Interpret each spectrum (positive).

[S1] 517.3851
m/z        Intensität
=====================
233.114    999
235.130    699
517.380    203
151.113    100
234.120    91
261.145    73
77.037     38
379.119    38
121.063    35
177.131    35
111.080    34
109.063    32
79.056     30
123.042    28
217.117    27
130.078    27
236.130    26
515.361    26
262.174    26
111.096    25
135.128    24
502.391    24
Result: Best ion formula, uncertain: C30H54NaO5+. This ion alone may not settle the call. Retention 10.3 min.
Fragment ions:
  m/z 233.114 C12H18NaO3+
  m/z 235.130 C12H20NaO3+
  m/z 261.145 C14H22NaO3+
  m/z 517.380 precursor

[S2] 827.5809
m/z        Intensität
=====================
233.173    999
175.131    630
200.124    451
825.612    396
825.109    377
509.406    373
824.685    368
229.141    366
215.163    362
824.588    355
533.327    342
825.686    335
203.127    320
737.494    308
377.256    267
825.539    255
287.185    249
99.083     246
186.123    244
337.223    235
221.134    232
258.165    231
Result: Best ion formula, uncertain: C44H84NaO12+. This ion alone may not settle the call. Retention 10.4 min.

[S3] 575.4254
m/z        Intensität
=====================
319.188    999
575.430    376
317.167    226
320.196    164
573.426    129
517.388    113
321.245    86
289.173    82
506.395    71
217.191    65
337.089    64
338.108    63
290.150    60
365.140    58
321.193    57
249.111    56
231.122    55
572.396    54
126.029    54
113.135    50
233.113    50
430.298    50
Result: Best ion formula, uncertain: C35H59O6+. A better scan would help confirm this. Retention 10.4 min.

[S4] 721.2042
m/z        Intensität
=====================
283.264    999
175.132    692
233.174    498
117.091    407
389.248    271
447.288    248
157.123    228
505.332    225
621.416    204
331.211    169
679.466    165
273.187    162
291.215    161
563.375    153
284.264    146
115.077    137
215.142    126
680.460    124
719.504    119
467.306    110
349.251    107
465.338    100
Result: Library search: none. No formula scored well. By mass alone: 117.091 C6H13O2+. Retention 10.4 min.

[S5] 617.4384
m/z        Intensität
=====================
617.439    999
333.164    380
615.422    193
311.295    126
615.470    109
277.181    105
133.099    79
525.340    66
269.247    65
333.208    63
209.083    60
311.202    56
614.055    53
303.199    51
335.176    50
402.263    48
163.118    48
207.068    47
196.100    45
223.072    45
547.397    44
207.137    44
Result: Best ion formula, uncertain: C35H62NaO7+. This ion alone may not settle the call. Retention 10.4 min.

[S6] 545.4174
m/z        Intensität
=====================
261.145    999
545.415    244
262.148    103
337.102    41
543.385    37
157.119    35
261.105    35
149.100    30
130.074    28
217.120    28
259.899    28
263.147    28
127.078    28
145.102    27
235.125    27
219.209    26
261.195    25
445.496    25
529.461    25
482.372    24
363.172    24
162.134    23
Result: Ion C32H58NaO5+, likely [M+Na]+ of C32H58O5; structure open. Retention 10.5 min.
Fragment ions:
  m/z 261.145 C14H22NaO3+
  m/z 545.415 precursor
Candidates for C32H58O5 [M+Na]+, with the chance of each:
  CCCCCCCCCCCCCCCCCC(=O)OC1CCC(C)C23OC(C)C(CC(O)C12C)C3O (in silico) (0.04)
  CCCCCCCCCCCCCCCCCC(=O)OC1CCC(O)C2CC(=O)OC(C)CCCCC12 (in silico) (0.03)
  CCCCCCCCCCCCCCCCCOC1OC2OC3(C)CCC4C(C)CCC(C1C)C24OO3 (in silico) (0.03)
  not listed (0.90)

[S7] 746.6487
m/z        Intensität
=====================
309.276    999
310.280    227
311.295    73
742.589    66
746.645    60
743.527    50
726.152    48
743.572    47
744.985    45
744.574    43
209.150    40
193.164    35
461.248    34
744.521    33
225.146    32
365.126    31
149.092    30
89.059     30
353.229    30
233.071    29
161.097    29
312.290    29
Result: Best ion formula, uncertain: C43H88NO8+. This ion alone may not settle the call. Retention 10.5 min.
Fragment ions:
  m/z 309.276 C20H37O2+
  m/z 311.295 C20H39O2+
  m/z 746.645 precursor

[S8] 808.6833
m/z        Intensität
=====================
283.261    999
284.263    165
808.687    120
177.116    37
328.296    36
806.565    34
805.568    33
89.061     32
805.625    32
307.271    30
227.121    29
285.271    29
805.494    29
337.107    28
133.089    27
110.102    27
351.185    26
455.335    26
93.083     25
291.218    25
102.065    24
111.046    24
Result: Tentatively CCCCCCCCCCCCCCCC(=O)OCCOCCOCCOCCOCCOCCOCCOCCOCCCCCCCCCCCCC or a related isomer (C45H90O10, [M+NH4]+). A better scan would help confirm this. Retention 10.6 min.
Fragment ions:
  m/z 283.261 C18H35O2+
  m/z 808.687 precursor
Candidates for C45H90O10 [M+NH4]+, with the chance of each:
  CCCCCCCCCCCCCCCC(=O)OCCOCCOCCOCCOCCOCCOCCOCCOCCCCCCCCCCCCC (0.70)
  not listed (0.30)

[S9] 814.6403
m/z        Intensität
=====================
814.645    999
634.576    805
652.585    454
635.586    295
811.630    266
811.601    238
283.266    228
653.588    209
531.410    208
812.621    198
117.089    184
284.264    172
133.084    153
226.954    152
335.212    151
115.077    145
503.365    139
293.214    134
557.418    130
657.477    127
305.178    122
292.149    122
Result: Best ion formula, uncertain: C46H88NO10+. A better scan would help confirm this. Retention 10.6 min.

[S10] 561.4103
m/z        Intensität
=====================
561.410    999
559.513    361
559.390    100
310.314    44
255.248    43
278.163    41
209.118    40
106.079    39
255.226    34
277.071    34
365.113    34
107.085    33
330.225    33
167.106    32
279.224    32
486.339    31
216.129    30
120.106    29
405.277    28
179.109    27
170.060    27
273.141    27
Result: Best ion formula, uncertain: C34H57O6+. A better scan would help confirm this. Retention 10.6 min.

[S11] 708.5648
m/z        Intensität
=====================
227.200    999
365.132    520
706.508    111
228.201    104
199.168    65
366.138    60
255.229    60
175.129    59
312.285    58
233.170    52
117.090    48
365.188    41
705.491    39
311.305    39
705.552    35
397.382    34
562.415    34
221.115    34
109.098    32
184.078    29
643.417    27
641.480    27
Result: Best ion formula, uncertain: C38H78NO10+. Retention 10.6 min.
Fragment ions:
  m/z 117.090 C6H13O2+
  m/z 199.168 C12H23O2+
  m/z 227.200 C14H27O2+
Candidates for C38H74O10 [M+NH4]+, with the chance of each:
  CCCCCCCCCCCC(=O)OCCOCCOCCOCCOCCOCCOCCOC(=O)CCCCCCCCCCC (0.49)
  not listed (0.51)

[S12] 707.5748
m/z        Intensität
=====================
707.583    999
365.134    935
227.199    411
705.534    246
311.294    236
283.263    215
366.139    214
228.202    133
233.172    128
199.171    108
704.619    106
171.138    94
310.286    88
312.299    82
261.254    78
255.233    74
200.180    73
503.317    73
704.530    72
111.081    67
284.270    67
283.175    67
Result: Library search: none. No formula scored well. By mass alone: 171.138 C10H19O2+, 111.081 C7H11O+. Retention 10.6 min.

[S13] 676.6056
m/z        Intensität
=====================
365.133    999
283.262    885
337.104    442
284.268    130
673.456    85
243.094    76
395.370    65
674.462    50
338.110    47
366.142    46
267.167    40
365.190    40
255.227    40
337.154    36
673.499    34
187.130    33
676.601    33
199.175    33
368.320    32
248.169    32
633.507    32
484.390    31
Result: Best ion formula, uncertain: C39H82NO7+. Retention 10.7 min.

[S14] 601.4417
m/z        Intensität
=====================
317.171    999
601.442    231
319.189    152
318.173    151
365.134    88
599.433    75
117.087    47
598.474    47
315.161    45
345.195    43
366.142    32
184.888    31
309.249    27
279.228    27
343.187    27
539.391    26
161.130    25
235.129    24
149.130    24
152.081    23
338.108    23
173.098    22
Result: Best ion formula, uncertain: C37H61O6+. A better scan would help confirm this. Some main peaks are unassigned, so the spectrum may be mixed. Retention 10.7 min.

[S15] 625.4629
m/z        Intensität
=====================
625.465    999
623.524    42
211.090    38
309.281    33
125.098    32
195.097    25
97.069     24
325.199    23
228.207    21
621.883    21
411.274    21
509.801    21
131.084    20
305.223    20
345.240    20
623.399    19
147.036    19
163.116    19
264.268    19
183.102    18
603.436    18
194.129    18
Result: Best ion formula, uncertain: C34H66NaO8+. A better scan would help confirm this. Retention 10.7 min.

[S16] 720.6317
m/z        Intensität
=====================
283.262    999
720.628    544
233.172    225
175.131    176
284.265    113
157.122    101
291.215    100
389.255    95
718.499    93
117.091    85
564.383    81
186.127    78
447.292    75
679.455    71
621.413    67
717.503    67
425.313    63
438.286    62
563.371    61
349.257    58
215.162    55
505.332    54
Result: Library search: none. No formula scored well. By mass alone: 157.122 C9H17O2+, 117.091 C6H13O2+. Retention 10.7 min.

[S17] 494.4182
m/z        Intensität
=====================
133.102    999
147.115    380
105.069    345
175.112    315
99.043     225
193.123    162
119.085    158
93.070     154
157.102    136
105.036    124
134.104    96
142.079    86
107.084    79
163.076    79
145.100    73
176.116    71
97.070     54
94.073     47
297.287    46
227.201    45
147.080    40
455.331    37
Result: Best ion formula, uncertain: C30H56NO4+. This ion alone may not settle the call. Retention 10.8 min.

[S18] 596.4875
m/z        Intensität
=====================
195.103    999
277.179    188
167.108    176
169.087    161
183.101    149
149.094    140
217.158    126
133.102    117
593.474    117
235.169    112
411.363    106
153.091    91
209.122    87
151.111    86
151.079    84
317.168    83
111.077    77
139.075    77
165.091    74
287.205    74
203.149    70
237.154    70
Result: The ion is C35H66NO6+. A better scan would help confirm this. Retention 10.8 min.
Fragment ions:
  m/z 139.075 C8H11O2+
  m/z 151.111 C10H15O+
  m/z 153.091 C9H13O2+
  m/z 165.091 C10H13O2+
  m/z 169.087 C12H11N+•
  m/z 183.101 C10H15O3+
  m/z 195.103 C14H13N+•
  m/z 217.158 C15H21O+
  m/z 235.169 C15H23O2+
  m/z 277.179 C17H25O3+

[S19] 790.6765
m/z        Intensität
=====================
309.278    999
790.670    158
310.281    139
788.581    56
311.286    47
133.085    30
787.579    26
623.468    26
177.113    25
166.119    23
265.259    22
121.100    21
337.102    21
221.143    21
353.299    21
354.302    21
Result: Ion C45H92NO9+, likely [M+NH4]+ of C45H88O9; structure open. A better scan would help confirm this. Retention 10.8 min.
Fragment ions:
  m/z 309.278 C20H37O2+
  m/z 790.670 precursor
Candidates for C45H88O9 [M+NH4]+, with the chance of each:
  CCCCCCCCC=CCCCCCCCC(=O)OCCOCCOCCOCCOCCOCCOCCOCCCCCCCCCCCCC (in silico) (0.15)
  not listed (0.85)

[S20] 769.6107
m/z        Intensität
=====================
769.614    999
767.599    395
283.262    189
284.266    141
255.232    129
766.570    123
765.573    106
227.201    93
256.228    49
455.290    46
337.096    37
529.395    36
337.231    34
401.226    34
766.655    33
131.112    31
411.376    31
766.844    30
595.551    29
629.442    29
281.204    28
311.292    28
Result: Best ion formula, uncertain: C43H86NaO9+. This ion alone may not settle the call. Retention 10.9 min.

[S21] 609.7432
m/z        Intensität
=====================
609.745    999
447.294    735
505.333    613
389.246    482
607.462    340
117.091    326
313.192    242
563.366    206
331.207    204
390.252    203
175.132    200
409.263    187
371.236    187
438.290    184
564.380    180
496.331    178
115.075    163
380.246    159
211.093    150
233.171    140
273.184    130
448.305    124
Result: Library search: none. No formula scored well. By mass alone: 117.091 C6H13O2+, 115.075 C6H11O2+. Retention 10.9 min.

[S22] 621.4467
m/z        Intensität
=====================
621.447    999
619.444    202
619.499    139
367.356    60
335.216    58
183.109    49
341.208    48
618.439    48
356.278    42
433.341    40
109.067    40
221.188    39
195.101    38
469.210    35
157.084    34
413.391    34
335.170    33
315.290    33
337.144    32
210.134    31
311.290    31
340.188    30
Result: Best ion formula, uncertain: C38H62NaO5+. This ion alone may not settle the call. Retention 10.9 min.

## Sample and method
Species: Homo sapiens
MS platform: maXis
Study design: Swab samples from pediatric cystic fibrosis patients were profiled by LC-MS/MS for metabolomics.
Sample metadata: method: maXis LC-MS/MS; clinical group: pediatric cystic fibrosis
Dataset: Pediatric CF samples
Accession: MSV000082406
